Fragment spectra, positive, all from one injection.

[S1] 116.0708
59.0612 1
70.0658 100 C4H8N+ (CH2O2 lost)
71.0691 2
116.0708 8 precursor
Call: Ion C5H10NO2+, likely [M+H]+ of C5H9NO2; structure open. Confidence 0.77.
Chance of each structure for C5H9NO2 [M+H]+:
  Proline, O=C(O)C1CCCN1: 0.32
  2-amino-3-methylbut-3-enoic acid, C=C(C)C(N)C(=O)O: 0.04
  Allylglycine, C=CCC(N)C(=O)O: 0.04
  not listed: 0.60

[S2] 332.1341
53.0394 1
56.9656 4
57.0343 1
61.0293 4 C2H5O2+
67.0550 2
69.0342 8 C4H5O+
70.0161 1
70.0201 2
73.0291 2
79.0548 1
81.0341 2
85.0291 8 C4H5O2+
87.0444 1
97.0288 5 C5H5O2+
98.9757 3
98.9844 2
99.0447 2
106.0655 4 C7H8N+
108.0811 100 C7H10N+
109.0287 2
116.9858 2
123.0680 4
124.0759 16 C7H10NO+
127.0391 2
128.9859 1
134.0603 10 C8H8NO+
136.0757 15 C8H10NO+
152.0706 69 C8H10NO2+
153.0188 1
154.0862 1
170.0815 7 C8H12NO3+
213.0339 2
220.0411 2
229.0469 2
314.1231 34 C14H20NO7+ (H2O lost)
332.1338 48 precursor
Call: [M+H]+ of C14H21NO8; a weak lead is Pyridoxine + O-Hex, Cc1ncc(COC2OC(CO)C(O)C(O)C2O)c(CO)c1O or something close to it. Confidence 0.68.
Chance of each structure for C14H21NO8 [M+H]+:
  Pyridoxine + O-Hex, Cc1ncc(COC2OC(CO)C(O)C(O)C2O)c(CO)c1O: 0.24
  Cc1ncc(COCC2OC(O)C(O)C(O)C2O)c(CO)c1O: 0.06
  Cc1ncc(COC2(CO)OC(CO)C(O)C2O)c(CO)c1O: 0.04
  not listed: 0.66

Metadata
MS platform: Q Exactive Orbitrap
